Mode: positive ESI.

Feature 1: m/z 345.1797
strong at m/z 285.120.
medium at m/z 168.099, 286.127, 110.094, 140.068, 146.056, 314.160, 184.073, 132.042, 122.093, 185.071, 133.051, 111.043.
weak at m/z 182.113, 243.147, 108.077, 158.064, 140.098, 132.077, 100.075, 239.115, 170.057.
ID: By mass alone: 133.051 C6H5N4+, 100.075 C5H10NO+. Formula: undetermined. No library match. tR 12.4 min.

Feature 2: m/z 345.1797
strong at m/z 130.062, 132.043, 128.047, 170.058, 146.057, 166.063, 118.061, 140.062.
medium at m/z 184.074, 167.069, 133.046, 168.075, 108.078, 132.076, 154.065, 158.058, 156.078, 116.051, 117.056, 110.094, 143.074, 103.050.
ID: By mass alone: 103.050 C3H7N2O2+. Formula: undetermined. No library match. tR 12.4 min.

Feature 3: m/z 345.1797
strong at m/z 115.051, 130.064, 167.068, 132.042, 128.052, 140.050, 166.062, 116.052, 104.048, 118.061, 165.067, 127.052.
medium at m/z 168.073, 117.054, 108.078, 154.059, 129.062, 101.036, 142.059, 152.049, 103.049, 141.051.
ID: By mass alone: 152.049 C11H6N+, 117.054 C5H9O3+. Formula: undetermined. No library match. tR 12.4 min.

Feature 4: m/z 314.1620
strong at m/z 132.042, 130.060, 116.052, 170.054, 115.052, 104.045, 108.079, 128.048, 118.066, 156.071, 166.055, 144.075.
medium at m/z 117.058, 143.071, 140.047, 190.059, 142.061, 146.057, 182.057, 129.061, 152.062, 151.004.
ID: Formula: undetermined. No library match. tR 12.4 min.

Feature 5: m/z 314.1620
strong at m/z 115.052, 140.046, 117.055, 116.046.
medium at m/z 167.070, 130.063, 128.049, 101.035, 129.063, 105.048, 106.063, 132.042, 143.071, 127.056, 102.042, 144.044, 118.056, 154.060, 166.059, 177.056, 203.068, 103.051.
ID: By mass alone: 128.049 C9H6N+. Formula: undetermined. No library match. tR 12.4 min.

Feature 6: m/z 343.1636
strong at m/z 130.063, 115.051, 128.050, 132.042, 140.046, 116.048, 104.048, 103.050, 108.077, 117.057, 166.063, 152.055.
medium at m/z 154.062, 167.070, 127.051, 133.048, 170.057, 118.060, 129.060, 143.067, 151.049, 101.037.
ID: By mass alone: 167.070 C9H11O3+, 103.050 C3H7N2O2+. Formula: undetermined. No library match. tR 12.4 min.

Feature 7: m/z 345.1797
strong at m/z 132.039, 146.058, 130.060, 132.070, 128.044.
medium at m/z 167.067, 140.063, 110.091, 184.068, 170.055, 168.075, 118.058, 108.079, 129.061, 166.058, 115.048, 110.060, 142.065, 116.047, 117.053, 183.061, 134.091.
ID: By mass alone: 142.065 C10H8N+, 110.060 C6H8NO+. Formula: undetermined. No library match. tR 12.4 min.

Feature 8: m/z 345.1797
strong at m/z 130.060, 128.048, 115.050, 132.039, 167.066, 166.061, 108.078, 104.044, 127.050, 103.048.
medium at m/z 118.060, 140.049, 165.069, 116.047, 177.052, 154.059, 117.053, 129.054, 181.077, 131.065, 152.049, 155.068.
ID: By mass alone: 152.049 C11H6N+, 127.050 C5H7N2O2+, 115.050 C4H7N2O2+. Formula: undetermined. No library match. tR 12.5 min.

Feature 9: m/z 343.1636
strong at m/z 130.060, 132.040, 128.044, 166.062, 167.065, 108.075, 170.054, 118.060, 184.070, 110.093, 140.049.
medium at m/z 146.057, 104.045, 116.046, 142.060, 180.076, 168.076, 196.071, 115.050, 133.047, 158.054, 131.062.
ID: By mass alone: 168.076 C7H10N3O2+, 142.060 C5H8N3O2+. Formula: undetermined. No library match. tR 12.5 min.

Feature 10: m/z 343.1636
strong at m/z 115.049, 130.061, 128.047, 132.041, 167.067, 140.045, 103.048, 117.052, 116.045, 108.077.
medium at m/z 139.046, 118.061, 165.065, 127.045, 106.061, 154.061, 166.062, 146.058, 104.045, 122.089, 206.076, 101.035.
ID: By mass alone: 140.045 C5H6N3O2+. Formula: undetermined. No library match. tR 12.5 min.

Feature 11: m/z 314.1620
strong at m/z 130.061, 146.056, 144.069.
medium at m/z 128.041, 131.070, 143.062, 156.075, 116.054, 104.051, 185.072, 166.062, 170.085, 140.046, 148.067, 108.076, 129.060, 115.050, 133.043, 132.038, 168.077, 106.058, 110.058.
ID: Formula: undetermined. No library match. tR 12.5 min.

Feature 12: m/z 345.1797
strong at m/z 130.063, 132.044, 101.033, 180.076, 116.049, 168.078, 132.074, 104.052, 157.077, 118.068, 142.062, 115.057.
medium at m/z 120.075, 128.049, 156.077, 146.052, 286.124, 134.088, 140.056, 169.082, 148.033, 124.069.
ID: By mass alone: 128.049 C9H6N+, 116.049 C8H6N+. Formula: undetermined. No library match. tR 12.5 min.

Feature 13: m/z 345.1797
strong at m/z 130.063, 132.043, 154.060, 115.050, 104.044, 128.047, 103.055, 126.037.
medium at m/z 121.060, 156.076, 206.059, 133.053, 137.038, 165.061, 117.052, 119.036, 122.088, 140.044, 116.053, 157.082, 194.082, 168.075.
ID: By mass alone: 156.076 C6H10N3O2+, 115.050 C4H7N2O2+. Formula: undetermined. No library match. tR 12.5 min.

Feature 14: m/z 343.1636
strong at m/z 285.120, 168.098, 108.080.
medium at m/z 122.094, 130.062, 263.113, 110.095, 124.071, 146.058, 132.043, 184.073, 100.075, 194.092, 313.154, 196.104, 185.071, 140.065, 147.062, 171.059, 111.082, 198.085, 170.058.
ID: By mass alone: 108.080 C7H10N+, 100.075 C5H10NO+. Formula: undetermined. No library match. tR 12.5 min.

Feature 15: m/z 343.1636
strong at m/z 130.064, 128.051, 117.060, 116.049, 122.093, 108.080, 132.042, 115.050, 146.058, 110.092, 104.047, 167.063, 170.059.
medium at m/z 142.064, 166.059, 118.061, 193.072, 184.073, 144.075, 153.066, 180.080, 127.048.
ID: By mass alone: 153.066 C7H9N2O2+, 142.064 C10H8N+, 130.064 C9H8N+, 116.049 C8H6N+, 108.080 C7H10N+. Commonly read as 130.064 (indole methylene), though other structures fit. Formula: undetermined. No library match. tR 12.5 min.

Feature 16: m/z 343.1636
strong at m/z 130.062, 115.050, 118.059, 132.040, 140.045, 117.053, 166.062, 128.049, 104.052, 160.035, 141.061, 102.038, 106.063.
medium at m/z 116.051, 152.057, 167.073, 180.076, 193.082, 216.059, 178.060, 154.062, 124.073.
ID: By mass alone: 140.045 C5H6N3O2+, 128.049 C9H6N+, 115.050 C4H7N2O2+. Formula: undetermined. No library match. tR 12.6 min.

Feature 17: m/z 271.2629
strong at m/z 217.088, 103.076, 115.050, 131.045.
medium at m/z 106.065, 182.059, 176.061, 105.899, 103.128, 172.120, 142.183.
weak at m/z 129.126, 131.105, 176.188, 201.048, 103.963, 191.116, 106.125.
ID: Ion formula probably C17H35O2+. Some main peaks are unassigned, so the spectrum may be mixed. tR 12.6 min.

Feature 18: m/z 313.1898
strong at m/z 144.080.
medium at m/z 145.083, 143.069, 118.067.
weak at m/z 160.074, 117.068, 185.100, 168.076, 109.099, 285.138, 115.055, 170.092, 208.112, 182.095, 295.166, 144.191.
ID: Ion formula probably C19H25N2O2+. This scan alone may not settle the call. tR 12.6 min.
Fragment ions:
  m/z 144.080 C10H10N+ (C9H15NO2 lost)
  m/z 160.074 C10H10NO+ (C9H15NO lost)

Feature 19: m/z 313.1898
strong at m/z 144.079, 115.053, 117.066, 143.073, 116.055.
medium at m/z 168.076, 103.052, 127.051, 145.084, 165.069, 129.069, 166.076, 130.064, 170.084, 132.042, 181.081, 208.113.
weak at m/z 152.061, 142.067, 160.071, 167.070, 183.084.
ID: Ion formula probably C19H25N2O2+. tR 12.6 min.

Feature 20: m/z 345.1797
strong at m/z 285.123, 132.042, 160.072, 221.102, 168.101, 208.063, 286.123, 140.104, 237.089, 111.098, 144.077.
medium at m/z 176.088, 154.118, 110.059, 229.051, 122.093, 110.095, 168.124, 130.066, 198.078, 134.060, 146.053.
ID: By mass alone: 144.077 C5H10N3O2+, 110.059 C6H8NO+. Formula: undetermined. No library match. tR 12.6 min.

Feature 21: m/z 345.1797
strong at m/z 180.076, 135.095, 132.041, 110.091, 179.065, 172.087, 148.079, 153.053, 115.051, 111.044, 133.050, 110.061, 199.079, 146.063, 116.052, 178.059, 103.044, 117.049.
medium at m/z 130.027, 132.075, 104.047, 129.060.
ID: By mass alone: 133.050 C6H5N4+, 111.044 C6H7O2+. Formula: undetermined. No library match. tR 12.7 min.

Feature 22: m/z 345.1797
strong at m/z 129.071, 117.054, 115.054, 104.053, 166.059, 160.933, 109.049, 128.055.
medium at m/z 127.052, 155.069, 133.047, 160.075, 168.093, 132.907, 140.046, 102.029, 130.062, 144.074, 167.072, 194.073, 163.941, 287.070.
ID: By mass alone: 117.054 C5H9O3+, 109.049 C3H9O4+. Formula: undetermined. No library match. tR 12.7 min.

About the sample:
Species: Mostuea brunonis
Mass spectrometer: Agilent 6530 QTOF
Preparation in this study: Stem alkaloid extract analysed on an Agilent 6530 QTOF.
Method: Agilent 6530 QTOF
Material: stem
Extract: alkaloid extract
Project: Mostuea brunonis stem alkaloid extract
MassIVE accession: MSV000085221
